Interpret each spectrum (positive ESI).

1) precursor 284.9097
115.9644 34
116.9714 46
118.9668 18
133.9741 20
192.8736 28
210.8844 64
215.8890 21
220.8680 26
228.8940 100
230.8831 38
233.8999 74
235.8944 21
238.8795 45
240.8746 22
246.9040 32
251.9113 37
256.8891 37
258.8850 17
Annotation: Likely inorganic or metal-containing ion. Estimated probability 0.80. It comes off at 615 s.

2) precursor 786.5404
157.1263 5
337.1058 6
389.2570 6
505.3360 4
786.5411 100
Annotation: Tentative composition C44H78NNaO7P+. Another ion of the same compound would help confirm this. It comes off at 575 s.

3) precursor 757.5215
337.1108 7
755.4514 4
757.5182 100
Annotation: Tentative composition C43H75NaO7P+. Another ion of the same compound would help confirm this. Estimated probability 0.66. It comes off at 565 s.

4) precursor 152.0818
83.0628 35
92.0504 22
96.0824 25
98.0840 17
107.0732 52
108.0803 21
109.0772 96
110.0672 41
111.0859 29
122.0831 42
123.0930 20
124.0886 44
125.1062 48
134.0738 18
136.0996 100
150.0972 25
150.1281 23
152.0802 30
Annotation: Tentative composition C7H10N3O+. This scan alone may not settle the call. It comes off at 729 s.

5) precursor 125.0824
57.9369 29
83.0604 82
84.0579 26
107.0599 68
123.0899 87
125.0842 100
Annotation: Tentative composition C5H9N4+. It comes off at 730 s.

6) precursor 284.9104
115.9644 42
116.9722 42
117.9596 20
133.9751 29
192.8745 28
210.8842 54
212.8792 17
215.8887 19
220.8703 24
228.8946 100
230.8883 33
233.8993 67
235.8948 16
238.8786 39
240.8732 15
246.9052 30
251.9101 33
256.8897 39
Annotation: Likely inorganic or metal-containing ion. Estimated probability 0.80. It comes off at 678 s.

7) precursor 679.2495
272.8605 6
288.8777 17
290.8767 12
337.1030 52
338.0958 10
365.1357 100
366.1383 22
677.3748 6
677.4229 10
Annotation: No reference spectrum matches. No confident formula. It comes off at 655 s.

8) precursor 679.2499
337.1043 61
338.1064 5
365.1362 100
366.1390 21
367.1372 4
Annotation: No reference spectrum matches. Tentative formulas, best first: C29H43O18+ (score 0.10, explains 100%). It comes off at 500 s.

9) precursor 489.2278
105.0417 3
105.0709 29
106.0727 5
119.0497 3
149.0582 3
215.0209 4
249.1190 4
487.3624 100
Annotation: Tentative composition C30H33O6+. Another ion of the same compound would help confirm this. Much of the strong signal is not assigned to this ion. It comes off at 458 s.

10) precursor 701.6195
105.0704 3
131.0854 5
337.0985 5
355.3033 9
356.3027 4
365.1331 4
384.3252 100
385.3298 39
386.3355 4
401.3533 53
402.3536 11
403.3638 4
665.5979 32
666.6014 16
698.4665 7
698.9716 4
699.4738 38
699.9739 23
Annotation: Tentative composition C44H81N2O4+. Likely class: Fatty Acyls. Estimated probability 0.67. It comes off at 543 s.
Structure candidates for C44H80N2O4 [M+H]+, most likely first: CCCCCCC(O)CCCCCCCCCCC(=O)NCc1cccc(CNC(=O)CCCCCCCCCCC(O)CCCCCC)c1 (0.28); CCCCCCC(O)CCCCCCCCCCC(=O)NCc1ccc(CNC(=O)CCCCCCCCCCC(O)CCCCCC)cc1 (0.17); CCCCCCCC(O)CCCCCCCCCC(=O)NCc1cccc(CNC(=O)CCCCCCCCCC(O)CCCCCCC)c1 (0.03); none of these (0.52)
Fragment ions: 665.5979 C44H77N2O2+ (loss of 2 H2O); 401.3533 C26H45N2O+; 384.3252 C26H42NO+; 355.3033 C25H39O+; 131.0854 C10H11+

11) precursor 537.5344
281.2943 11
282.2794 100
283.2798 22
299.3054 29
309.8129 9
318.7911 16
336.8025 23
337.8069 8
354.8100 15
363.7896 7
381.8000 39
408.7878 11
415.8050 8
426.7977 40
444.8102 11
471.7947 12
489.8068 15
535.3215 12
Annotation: [M+H]+ of C34H68N2O2; a weak lead is N-[2-(hexadecanoylamino)ethyl]hexadecanamide, CCCCCCCCCCCCCCCC(=O)NCCNC(=O)CCCCCCCCCCCCCCC or something close to it. Much of the strong signal is not assigned to this ion. It comes off at 678 s.

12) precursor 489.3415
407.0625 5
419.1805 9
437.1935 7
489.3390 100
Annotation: Tentative composition C24H50NaO8+. Another ion of the same compound would help confirm this. It comes off at 396 s.

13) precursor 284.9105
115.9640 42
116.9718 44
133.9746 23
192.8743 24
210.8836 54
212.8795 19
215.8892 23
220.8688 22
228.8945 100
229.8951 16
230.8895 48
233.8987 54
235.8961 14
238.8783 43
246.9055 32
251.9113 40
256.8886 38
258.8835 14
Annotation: Likely inorganic or metal-containing ion. Estimated probability 0.80. It comes off at 645 s.

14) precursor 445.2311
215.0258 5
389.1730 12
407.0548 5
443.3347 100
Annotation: Tentative composition C20H39NaO7P+. This scan alone may not settle the call. Much of the strong signal is not assigned to this ion. It comes off at 449 s.

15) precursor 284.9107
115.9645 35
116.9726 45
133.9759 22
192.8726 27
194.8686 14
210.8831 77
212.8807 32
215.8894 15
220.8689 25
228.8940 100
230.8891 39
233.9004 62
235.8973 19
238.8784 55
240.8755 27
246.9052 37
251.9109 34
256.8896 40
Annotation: Likely inorganic or metal-containing ion. Estimated probability 0.80. It comes off at 710 s.

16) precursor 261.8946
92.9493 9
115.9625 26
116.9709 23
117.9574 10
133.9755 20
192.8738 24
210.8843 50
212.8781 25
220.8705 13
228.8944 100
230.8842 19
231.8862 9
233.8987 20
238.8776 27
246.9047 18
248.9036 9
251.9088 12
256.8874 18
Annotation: Likely inorganic or metal-containing ion. Estimated probability 0.80. It comes off at 659 s.

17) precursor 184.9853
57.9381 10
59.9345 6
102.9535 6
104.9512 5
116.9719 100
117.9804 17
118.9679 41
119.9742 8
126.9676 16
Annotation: Likely inorganic or metal-containing ion. Estimated probability 0.80. It comes off at 673 s.

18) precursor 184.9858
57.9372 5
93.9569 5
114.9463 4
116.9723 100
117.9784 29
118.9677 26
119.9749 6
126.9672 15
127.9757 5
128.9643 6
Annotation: Likely inorganic or metal-containing ion. Estimated probability 0.80. It comes off at 705 s.

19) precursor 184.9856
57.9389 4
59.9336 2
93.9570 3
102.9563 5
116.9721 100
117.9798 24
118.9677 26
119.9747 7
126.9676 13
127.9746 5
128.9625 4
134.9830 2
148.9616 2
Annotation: Likely inorganic or metal-containing ion. Estimated probability 0.80. It comes off at 733 s.

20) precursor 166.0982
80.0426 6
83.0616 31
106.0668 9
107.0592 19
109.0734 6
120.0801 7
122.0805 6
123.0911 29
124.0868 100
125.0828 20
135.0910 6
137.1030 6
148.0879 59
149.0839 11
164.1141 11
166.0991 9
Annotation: C8H12N3O+; most likely C8H11N3O as [M+H]+. No structure assigned. Estimated probability 0.87. It comes off at 730 s.
Fragment ions: 166.0991 precursor; 148.0879 C8H10N3+ (loss of H2O); 124.0868 C6H10N3+ (loss of C2H2O); 123.0911 C7H11N2+ (loss of HNCO); 107.0592 C6H7N2+ (loss of C2H5NO); 106.0668 C7H8N+ (loss of CH4N2O); 83.0616 C4H7N2+ (loss of C4H5NO)

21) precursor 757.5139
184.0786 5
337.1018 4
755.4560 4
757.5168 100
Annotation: Tentative composition C43H75NaO7P+. Another ion of the same compound would help confirm this. It comes off at 563 s.

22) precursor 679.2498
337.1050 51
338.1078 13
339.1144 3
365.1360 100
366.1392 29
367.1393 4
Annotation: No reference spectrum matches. Tentative formulas, best first: C29H43O18+ (score 0.10, explains 100%). It comes off at 468 s.

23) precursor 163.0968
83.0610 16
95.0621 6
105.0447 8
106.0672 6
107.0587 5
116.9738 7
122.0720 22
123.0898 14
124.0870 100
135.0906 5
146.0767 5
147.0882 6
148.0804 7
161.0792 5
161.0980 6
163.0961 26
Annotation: C8H11N4+; most likely C8H10N4 as [M+H]+. No structure assigned. This scan alone may not settle the call. Estimated probability 0.71. It comes off at 729 s.
Fragment ions: 124.0870 C6H10N3+ (loss of C2HN); 122.0720 C6H8N3+ (loss of C2H3N); 107.0587 C6H7N2+ (loss of C2H4N2); 106.0672 C7H8N+ (loss of CH3N3); 105.0447 C6H5N2+ (loss of C2H6N2); 95.0621 C5H7N2+ (loss of C3H4N2); 83.0610 C4H7N2+ (loss of C4H4N2)

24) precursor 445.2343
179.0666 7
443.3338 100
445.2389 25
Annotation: Tentative composition C20H39NaO7P+. This scan alone may not settle the call. Much of the strong signal is not assigned to this ion. It comes off at 721 s.

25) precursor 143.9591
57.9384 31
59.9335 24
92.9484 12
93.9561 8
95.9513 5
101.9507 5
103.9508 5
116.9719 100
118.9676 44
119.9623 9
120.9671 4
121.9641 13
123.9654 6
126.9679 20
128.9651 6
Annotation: Likely inorganic or metal-containing ion. Estimated probability 0.80. It comes off at 733 s.

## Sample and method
Acquired on: maXis
Run type: blank
Method: C18 RP-UPLC maXis Impact positive mode
Keywords: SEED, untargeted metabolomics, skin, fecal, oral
